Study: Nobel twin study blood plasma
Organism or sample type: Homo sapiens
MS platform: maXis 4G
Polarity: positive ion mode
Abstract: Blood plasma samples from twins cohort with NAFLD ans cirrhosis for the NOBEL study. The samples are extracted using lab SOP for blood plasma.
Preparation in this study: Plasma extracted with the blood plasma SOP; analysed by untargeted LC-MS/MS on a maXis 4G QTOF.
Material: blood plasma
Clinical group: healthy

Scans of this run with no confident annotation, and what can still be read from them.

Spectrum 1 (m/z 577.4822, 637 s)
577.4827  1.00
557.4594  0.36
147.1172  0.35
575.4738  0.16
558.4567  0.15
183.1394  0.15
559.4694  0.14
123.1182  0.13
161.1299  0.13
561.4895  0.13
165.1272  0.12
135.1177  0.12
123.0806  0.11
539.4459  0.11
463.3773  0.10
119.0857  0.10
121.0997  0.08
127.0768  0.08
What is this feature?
Tentative composition C36H65O5+.

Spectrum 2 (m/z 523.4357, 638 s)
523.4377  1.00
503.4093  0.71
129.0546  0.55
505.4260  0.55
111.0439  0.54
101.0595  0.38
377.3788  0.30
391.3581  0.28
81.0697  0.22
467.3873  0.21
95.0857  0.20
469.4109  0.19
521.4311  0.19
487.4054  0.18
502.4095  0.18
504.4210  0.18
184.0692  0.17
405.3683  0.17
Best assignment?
Tentative composition C32H59O5+.
Assigned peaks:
  81.0697 C6H9+
  95.0857 C7H11+
  101.0595 C5H9O2+
  111.0439 C6H7O2+
  129.0546 C6H9O3+
  377.3788 C26H49O+ (loss of C6H10O4)
  391.3581 C26H47O2+ (loss of C6H12O3)
  505.4260 C32H57O4+ (loss of H2O)

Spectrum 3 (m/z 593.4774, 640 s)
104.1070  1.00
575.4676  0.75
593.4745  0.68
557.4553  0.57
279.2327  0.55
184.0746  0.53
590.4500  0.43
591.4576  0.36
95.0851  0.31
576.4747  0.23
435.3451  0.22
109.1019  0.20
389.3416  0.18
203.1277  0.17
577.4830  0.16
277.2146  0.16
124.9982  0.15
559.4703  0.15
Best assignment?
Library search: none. No formula scored well. Neutral losses: H2O to 575.4676, 2 H2O to 557.4553. Low-mass fragments fit 109.1019 C8H13+, 104.1070 C5H14NO+, 95.0851 C7H11+.

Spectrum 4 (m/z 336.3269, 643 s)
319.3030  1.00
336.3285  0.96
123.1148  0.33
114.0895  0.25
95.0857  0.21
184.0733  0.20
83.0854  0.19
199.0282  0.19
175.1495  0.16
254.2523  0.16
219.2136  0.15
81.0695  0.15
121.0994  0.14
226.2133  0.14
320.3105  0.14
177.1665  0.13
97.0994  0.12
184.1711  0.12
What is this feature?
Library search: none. No formula scored well. Low-mass fragments fit 95.0857 C7H11+, 83.0854 C6H11+, 81.0695 C6H9+.

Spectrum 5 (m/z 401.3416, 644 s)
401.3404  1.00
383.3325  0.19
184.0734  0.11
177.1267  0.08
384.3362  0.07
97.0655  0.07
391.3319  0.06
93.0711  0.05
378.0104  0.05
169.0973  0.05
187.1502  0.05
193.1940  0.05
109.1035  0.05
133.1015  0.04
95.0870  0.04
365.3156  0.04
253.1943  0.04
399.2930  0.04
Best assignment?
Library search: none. No formula scored well. Low-mass fragments fit 169.0973 C8H13N2O2+, 133.1015 C10H13+, 97.0655 C6H9O+.

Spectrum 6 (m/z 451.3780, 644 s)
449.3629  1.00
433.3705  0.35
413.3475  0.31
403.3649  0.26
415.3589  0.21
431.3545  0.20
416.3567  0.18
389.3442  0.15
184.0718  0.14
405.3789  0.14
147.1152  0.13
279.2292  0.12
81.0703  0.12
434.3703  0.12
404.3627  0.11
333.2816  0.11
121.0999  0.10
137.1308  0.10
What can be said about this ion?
Tentative composition C28H51O4+.

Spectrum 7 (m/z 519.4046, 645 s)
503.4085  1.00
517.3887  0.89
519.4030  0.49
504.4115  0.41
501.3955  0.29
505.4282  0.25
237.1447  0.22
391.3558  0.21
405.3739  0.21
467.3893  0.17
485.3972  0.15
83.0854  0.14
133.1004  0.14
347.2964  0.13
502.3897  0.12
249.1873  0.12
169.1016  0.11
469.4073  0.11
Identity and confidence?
Tentative composition C32H55O5+.

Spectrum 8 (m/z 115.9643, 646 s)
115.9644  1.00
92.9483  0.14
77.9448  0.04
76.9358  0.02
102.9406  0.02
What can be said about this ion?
Reads as inorganic or metal-containing ion.

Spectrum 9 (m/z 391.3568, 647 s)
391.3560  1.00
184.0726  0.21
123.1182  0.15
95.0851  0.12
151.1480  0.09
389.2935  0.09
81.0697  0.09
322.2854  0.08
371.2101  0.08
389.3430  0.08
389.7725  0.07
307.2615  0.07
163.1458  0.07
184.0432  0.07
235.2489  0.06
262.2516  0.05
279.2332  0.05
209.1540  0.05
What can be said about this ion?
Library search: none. No formula scored well. Low-mass fragments fit 151.1480 C11H19+, 95.0851 C7H11+, 81.0697 C6H9+.

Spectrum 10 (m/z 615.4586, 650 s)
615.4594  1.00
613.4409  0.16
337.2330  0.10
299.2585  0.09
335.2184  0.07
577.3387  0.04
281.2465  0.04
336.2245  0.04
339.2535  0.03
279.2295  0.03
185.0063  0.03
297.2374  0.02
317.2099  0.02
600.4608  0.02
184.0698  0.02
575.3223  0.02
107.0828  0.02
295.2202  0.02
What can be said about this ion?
Tentative composition C36H64NaO6+. A better scan would help confirm this.

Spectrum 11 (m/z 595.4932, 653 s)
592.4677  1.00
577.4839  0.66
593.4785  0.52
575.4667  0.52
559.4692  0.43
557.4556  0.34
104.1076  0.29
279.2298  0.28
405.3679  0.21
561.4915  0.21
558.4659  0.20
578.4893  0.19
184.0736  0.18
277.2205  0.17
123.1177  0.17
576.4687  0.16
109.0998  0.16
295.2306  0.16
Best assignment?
Tentative composition C36H67O6+.

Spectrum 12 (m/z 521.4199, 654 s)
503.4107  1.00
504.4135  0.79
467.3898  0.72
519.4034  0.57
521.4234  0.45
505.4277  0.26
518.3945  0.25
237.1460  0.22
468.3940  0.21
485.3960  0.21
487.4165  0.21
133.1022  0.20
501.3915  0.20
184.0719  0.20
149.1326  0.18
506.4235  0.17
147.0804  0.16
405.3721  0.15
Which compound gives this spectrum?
Tentative composition C32H57O5+.

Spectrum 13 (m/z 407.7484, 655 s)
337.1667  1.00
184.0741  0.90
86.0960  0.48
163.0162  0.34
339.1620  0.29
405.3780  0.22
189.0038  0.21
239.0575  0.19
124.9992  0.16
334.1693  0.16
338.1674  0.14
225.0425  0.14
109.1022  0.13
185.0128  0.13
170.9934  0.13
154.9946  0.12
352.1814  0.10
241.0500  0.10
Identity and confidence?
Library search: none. No formula scored well. Low-mass fragments fit 86.0960 C5H12N+.

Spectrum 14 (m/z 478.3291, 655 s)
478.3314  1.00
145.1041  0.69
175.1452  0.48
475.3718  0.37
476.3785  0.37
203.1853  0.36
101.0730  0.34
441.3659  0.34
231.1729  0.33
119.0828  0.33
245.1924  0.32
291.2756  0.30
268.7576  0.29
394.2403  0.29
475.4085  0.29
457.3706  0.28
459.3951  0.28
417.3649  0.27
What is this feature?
Tentative composition C24H49NO6P+. A better scan would help confirm this. Much of the strong signal is not assigned to this ion.

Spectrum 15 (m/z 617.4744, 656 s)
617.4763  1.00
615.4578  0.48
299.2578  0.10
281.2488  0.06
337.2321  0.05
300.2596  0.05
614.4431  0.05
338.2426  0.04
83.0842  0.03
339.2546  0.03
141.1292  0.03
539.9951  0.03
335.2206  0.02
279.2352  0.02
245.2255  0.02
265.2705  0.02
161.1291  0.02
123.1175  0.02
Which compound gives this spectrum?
Tentative composition C36H66NaO6+. A better scan would help confirm this.

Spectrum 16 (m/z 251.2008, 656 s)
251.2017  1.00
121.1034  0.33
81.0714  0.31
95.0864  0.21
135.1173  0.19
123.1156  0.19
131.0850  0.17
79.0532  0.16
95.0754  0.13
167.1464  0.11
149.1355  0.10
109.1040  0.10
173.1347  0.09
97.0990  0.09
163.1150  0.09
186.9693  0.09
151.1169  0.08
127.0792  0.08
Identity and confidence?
Ion formula C16H27O2+; adduct and structure open.

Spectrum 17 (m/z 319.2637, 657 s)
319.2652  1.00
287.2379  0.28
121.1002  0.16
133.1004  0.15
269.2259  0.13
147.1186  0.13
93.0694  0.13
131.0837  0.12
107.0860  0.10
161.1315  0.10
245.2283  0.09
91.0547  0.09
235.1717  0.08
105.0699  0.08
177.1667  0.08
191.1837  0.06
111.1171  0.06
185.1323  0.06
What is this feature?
Ion formula C21H35O2+; adduct and structure open. A better scan would help confirm this.

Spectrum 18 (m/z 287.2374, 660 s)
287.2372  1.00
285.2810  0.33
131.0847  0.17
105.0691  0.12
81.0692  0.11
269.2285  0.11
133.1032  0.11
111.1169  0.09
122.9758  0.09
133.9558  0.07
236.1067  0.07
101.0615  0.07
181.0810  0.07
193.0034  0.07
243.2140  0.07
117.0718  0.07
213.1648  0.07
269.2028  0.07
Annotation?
Tentative composition C20H31O+. May be an in-source fragment.

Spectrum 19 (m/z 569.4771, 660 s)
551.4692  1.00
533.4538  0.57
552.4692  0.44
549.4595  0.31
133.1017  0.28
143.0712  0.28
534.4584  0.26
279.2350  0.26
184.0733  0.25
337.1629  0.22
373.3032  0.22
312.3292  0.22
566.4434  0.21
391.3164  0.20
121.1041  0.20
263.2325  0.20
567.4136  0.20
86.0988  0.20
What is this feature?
Tentative composition C34H65O6+.

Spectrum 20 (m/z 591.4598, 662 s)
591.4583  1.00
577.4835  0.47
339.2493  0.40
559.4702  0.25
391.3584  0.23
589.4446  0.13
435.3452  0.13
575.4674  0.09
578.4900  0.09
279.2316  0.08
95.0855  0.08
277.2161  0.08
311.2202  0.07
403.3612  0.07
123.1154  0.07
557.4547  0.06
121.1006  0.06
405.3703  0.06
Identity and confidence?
Tentative composition C34H64NaO6+. Another ion of the same compound would help confirm this.

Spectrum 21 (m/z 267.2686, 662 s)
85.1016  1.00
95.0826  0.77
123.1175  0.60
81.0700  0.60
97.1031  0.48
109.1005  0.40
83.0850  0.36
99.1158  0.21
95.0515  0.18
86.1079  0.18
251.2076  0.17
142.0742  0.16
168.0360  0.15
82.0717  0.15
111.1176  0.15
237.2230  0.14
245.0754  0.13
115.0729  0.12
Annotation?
C18H35O+; most likely C18H34O as [M+H]+. No structure assigned. A better scan would help confirm this.
Assigned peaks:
  81.0700 C6H9+ (loss of C12H26O)
  83.0850 C6H11+ (loss of C12H24O)
  85.1016 C6H13+ (loss of C12H22O)
  109.1005 C8H13+ (loss of C10H22O)
  111.1176 C8H15+ (loss of C10H20O)
  123.1175 C9H15+ (loss of C9H20O)

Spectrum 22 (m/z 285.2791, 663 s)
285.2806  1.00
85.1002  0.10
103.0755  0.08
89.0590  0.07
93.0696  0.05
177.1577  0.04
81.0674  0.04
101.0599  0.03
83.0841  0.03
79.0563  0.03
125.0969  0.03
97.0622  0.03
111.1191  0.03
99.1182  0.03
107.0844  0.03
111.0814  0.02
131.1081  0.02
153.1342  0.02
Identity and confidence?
Ion formula C18H37O2+; adduct and structure open.

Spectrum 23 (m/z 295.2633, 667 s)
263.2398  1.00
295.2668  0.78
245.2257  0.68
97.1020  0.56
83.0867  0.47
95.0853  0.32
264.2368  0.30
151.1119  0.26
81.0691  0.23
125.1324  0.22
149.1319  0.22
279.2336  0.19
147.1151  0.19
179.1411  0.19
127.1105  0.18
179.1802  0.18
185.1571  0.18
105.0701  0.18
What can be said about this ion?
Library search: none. No formula scored well. Low-mass fragments fit 151.1119 C10H15O+, 149.1319 C11H17+, 125.1324 C9H17+, 95.0853 C7H11+.

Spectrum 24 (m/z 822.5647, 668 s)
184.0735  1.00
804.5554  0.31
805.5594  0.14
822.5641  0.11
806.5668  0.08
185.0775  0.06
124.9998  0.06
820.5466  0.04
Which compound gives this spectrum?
Likely the lipid PC 38:6;O (C46H80NO9P, [M+H]+).
Assigned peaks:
  124.9998 C2H6O4P+
  184.0735 C5H15NO4P+
  804.5554 C46H79NO8P+ (loss of H2O)
  822.5641 C46H81NO9P+ precursor

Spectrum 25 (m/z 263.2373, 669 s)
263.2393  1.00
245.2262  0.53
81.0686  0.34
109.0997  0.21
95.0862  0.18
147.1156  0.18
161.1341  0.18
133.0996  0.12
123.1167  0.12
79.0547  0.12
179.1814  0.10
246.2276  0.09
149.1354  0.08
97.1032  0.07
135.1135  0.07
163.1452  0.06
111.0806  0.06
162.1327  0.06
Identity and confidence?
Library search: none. No formula scored well. Neutral losses: H2O to 245.2262. Low-mass fragments fit 123.1167 C9H15+, 111.0806 C7H11O+, 95.0862 C7H11+, 79.0547 C6H7+.
